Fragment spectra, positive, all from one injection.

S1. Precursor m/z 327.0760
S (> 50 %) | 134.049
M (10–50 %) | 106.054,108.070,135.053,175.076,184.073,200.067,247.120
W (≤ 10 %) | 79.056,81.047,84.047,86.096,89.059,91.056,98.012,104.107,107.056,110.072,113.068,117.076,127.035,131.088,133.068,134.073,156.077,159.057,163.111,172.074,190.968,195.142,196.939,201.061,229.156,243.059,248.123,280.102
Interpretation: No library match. Tentative formulas, best first: C12H15N4O5S+, score 0.45. Neutral losses: SO3 to 247.120. Fragments with one fitting formula: 86.096 C5H12N+. Eluted at 141 s.

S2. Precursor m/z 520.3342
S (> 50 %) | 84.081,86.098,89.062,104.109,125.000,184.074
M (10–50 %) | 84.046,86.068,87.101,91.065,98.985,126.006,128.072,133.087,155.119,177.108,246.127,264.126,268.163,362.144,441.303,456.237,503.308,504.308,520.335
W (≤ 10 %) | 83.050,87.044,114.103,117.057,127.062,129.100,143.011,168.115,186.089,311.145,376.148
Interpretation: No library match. Formula: undetermined. Neutral losses: NH3 to 503.308. Fragments with one fitting formula: 87.044 C4H7O2+, 84.081 C5H10N+, 84.046 C4H6NO+, 83.050 C5H7O+. Commonly read as 84.081 (lysine or pipecolate immonium), 84.046 (glutamate or glutamine fragment), though other structures fit. Eluted at 143 s.

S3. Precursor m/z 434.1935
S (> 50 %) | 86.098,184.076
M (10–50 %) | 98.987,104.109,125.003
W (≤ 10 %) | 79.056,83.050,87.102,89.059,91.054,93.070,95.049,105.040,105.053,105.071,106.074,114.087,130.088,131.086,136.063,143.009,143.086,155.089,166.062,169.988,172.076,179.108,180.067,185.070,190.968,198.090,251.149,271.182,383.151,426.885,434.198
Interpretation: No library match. Formula: undetermined. Fragments with one fitting formula: 104.109 C5H14NO+, 86.098 C5H12N+. Commonly read as 104.109 (choline), though other structures fit. Eluted at 146 s.

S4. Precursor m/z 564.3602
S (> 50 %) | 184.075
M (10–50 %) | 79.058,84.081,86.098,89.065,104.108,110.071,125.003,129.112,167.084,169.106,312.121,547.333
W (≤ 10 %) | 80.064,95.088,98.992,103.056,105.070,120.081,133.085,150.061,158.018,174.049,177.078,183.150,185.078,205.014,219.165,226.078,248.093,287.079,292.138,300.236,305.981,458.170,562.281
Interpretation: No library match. Formula: undetermined. Neutral losses: NH3 to 547.333. Fragments with one fitting formula: 129.112 C5H13N4+, 104.108 C5H14NO+, 86.098 C5H12N+, 84.081 C5H10N+. Commonly read as 104.108 (choline), 84.081 (lysine or pipecolate immonium), though other structures fit. Eluted at 145 s.

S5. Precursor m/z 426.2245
S (> 50 %) | 184.074 [C5H15NO4P+]
M (10–50 %) | 79.057,86.098 [C5H12N+],98.984 [H4O4P+],104.108 [C5H14NO+],125.001 [C2H6O4P+],133.066 [C9H9O+],426.226 [C18H37NO8P+ (precursor)]
W (≤ 10 %) | 85.069,87.106,93.071 [C7H9+],123.053,126.003,129.998,133.030,133.099,143.008,151.074 [C9H11O2+],154.079,181.081,188.040,201.128 [C14H17O+],209.101,217.076,235.134,243.159 [C13H23O4+],257.176 [C14H25O4+],283.161,292.194,337.198,339.178,393.194,397.183,405.071,408.209,424.211
Interpretation: Tentatively the lipid PC 10:0 (C18H36NO8P, [M+H]+). Eluted at 148 s.

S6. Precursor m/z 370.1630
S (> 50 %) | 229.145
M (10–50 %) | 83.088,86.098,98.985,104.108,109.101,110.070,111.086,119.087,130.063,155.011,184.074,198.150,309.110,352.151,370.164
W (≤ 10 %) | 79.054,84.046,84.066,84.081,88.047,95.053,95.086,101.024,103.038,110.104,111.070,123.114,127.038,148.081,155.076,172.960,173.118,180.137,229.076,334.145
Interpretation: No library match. Tentative formulas, best first: C19H25NNaO5+, score 0.26. Neutral losses: H2O to 352.151, C2H8NO4P to 229.145. Fragments with one fitting formula: 104.108 C5H14NO+, 103.038 C4H7O3+, 95.086 C7H11+, 86.098 C5H12N+, 84.081 C5H10N+, 84.046 C4H6NO+. Commonly read as 104.108 (choline), though other structures fit. Eluted at 143 s.

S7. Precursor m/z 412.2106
S (> 50 %) | 86.098,125.002 [C2H6O4P+],184.076 [C12H10NO+]
M (10–50 %) | 87.101,98.985 [H4O4P+],104.109,412.212 [C17H35NO8P+ (precursor)]
W (≤ 10 %) | 81.068,84.084,91.056,105.108,109.066,109.103,111.086,111.111,116.996,119.037,120.085,127.032,132.104,136.061,143.008,171.036,175.091,179.098,185.074,190.129,202.066,229.148,230.151,258.118,394.204
Interpretation: The ion is C17H35NO8P+. Eluted at 146 s.

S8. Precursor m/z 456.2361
S (> 50 %) | 86.097 [C5H12N+],125.001 [C2H6O4P+],184.074 [C5H15NO4P+]
M (10–50 %) | 98.986,104.108 [C5H14NO+],185.076
W (≤ 10 %) | 81.069 [C6H9+],86.062,87.108,89.060,91.059,92.055,95.086 [C7H11+],105.104,110.102,115.074 [C6H11O2+],117.057,119.077,120.081 [C8H10N+],126.030,128.991,129.111,133.104,137.096 [C9H13O+],146.078,155.083 [C5H16O3P+],181.031,256.095 [C8H19NO6P+],258.109,293.066,305.221,312.126,340.153 [C13H27NO7P+],436.271,439.094,454.219
Interpretation: Tentative composition C19H39NO9P+. Likely class: Glycerophospholipids. Eluted at 149 s.

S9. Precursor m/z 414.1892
S (> 50 %) | 86.098 [C5H12N+],125.001 [C2H6O4P+],184.074
M (10–50 %) | 98.986 [H4O4P+],104.108 [C5H14NO+]
W (≤ 10 %) | 81.072,87.103,91.055,116.078,125.062,126.056,143.012,143.073,163.017,185.080,412.206,414.189 [C16H33NO9P+ (precursor)]
Interpretation: Tentatively the lipid LPC 8:1;O2 (C16H32NO9P, [M+H]+). Eluted at 141 s.

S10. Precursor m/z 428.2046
S (> 50 %) | 86.098 [C5H12N+],125.002 [C2H6O4P+],184.074
M (10–50 %) | 98.985 [H4O4P+],104.109 [C5H14NO+],428.206 [C17H35NO9P+ (precursor)]
W (≤ 10 %) | 79.055 [C6H7+],81.072,83.085,84.083,87.101,89.061,95.089,97.102,105.111,120.081,125.099,129.057,143.011 [C2H8O5P+],185.075,245.141,312.123,410.195,415.252
Interpretation: Probably LPC 9:1;O2, C17H34NO9P, as [M+H]+. Eluted at 141 s.

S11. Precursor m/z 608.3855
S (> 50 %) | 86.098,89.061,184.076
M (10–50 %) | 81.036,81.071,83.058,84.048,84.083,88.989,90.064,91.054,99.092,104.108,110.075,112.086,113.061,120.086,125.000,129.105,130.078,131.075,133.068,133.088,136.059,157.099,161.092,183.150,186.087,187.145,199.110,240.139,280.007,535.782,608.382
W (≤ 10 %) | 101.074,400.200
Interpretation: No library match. Formula: undetermined. Fragments with one fitting formula: 104.108 C5H14NO+, 99.092 C5H11N2+, 89.061 C4H9O2+, 86.098 C5H12N+, 81.071 C6H9+. Commonly read as 104.108 (choline), 89.061 (polyethylene glycol unit), though other structures fit. Eluted at 145 s.

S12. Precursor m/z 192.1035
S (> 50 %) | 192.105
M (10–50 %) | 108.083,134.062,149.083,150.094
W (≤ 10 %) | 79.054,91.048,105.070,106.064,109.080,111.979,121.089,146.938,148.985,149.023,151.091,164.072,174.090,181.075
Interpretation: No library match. Formula: undetermined. Neutral losses: C2H4 to 164.072, C2H2O to 150.094. Eluted at 146 s.

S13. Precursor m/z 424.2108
S (> 50 %) | 86.098 [C5H12N+],125.001 [C2H6O4P+],184.076 [C12H10NO+]
M (10–50 %) | 98.986,104.109 [C5H14NO+],424.210 [C18H35NO8P+ (precursor)]
W (≤ 10 %) | 79.055 [C6H7+],81.071,87.101,91.056 [C7H7+],93.072 [C7H9+],95.086,105.112,185.080,241.141
Interpretation: Ion C18H35NO8P+, likely [M+H]+ of C18H34NO8P; structure open. Likely class: Glycerophospholipids. Eluted at 146 s.

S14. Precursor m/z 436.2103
S (> 50 %) | 86.098 [C5H12N+],184.075
M (10–50 %) | 98.986,104.108 [C5H14NO+],125.002,436.211 [C19H35NO8P+ (precursor)]
W (≤ 10 %) | 79.057,81.036,81.071 [C6H9+],83.053,87.098,91.055,95.087,96.054,105.072,105.114,109.101 [C8H13+],116.999,121.087 [C5H13O3+],123.057,123.118,129.058,136.069,137.046,143.011,164.014,185.084,198.074,208.981,342.139,343.103,418.184,418.213,433.739,434.198,434.318
Interpretation: Tentative composition C19H35NO8P+. Eluted at 147 s.

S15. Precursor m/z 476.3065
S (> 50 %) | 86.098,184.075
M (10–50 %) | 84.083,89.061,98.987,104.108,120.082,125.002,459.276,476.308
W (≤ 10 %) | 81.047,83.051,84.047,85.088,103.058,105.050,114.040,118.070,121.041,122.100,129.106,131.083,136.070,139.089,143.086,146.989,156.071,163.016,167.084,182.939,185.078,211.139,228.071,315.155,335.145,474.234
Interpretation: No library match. Formula: undetermined. Fragments with one fitting formula: 143.086 C11H11+, 120.082 C8H10N+, 104.108 C5H14NO+, 89.061 C4H9O2+, 86.098 C5H12N+. Commonly read as 120.082 (phenylalanine immonium), 104.108 (choline), 89.061 (polyethylene glycol unit), though other structures fit. Eluted at 143 s.

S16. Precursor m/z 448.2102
S (> 50 %) | 86.097 [C5H12N+],184.074
M (10–50 %) | 83.052,104.110,125.002,143.012,448.208 [C18H36NNaO8P+ (precursor)]
W (≤ 10 %) | 81.074,84.047,84.079,87.101,91.056 [C7H7+],98.985,108.056,109.063 [C5H10NaO+],121.085,148.089,151.112 [C10H15O+],153.071 [C12H9+],159.110,160.985,163.016,166.065 [C12H8N+],168.076,179.116,181.030,189.063,205.042,234.839,257.120 [C16H17O3+],269.142,284.862,292.189,353.271,434.228,440.728
Interpretation: Tentative composition C18H36NNaO8P+. Likely class: Glycerophospholipids. Another ion of the same compound would help confirm this. Eluted at 147 s.

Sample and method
The study covers: Mus musculus, Trypanosoma cruzi
MS platform: maXis
Preparation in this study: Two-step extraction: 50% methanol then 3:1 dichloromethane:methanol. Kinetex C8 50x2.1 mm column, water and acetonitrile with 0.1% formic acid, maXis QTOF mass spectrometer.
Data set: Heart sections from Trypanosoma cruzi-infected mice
